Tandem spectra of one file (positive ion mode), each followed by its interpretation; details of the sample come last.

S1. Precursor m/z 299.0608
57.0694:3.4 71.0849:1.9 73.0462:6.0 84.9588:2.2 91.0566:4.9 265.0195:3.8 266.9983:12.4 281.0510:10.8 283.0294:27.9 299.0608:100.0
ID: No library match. Formula: undetermined. Fragments with one fitting formula: 71.0849 C5H11+, 57.0694 C4H9+. Elutes at 0.8 min.

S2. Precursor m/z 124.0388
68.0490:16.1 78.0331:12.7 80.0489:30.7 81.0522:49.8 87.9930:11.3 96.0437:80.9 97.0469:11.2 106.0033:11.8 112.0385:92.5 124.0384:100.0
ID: Ion C6H6NO2+, likely [M+H]+ of C6H5NO2; structure open. Elutes at 0.8 min.

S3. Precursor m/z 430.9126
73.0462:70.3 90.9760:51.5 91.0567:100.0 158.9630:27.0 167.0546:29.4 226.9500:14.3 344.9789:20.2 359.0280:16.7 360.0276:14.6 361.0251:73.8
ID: Likely salt cluster ion: C6H12O12PNa2K2+. Elutes at 0.9 min.

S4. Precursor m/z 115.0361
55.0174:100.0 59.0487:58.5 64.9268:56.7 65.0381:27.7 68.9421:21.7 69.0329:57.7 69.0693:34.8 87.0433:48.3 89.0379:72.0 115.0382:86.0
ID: Ion C5H7O3+, likely [M+H]+ of C5H6O3; structure open. Elutes at 0.9 min.

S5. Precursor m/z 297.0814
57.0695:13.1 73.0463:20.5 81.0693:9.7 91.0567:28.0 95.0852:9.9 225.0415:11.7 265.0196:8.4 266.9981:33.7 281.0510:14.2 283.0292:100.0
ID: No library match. Formula: undetermined. Fragments with one fitting formula: 95.0852 C7H11+, 81.0693 C6H9+, 57.0695 C4H9+. Elutes at 0.9 min.

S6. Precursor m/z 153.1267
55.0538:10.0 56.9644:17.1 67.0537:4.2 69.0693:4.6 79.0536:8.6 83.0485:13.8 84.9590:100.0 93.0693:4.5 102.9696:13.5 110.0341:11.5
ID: Ion C10H17O+, likely [M+H]+ of C10H16O; structure open. Much of the strong signal is not assigned to this ion. Elutes at 0.9 min.

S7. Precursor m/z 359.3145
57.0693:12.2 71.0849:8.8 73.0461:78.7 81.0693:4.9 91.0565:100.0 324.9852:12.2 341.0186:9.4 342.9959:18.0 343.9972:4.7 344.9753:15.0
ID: The ion is C21H43O4+. Much of the strong signal is not assigned to this ion. Elutes at 1.0 min.

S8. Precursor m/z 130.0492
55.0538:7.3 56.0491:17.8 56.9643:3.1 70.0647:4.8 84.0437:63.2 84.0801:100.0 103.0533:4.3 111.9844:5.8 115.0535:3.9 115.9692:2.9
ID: Ion C5H8NO3+, likely [M+H]+ of C5H7NO3; structure open. Elutes at 1.0 min.

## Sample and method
Acquired on: Orbitrap Fusion Lumos
Method: C18 HSS T3, positive mode
Run type: blank
Dataset: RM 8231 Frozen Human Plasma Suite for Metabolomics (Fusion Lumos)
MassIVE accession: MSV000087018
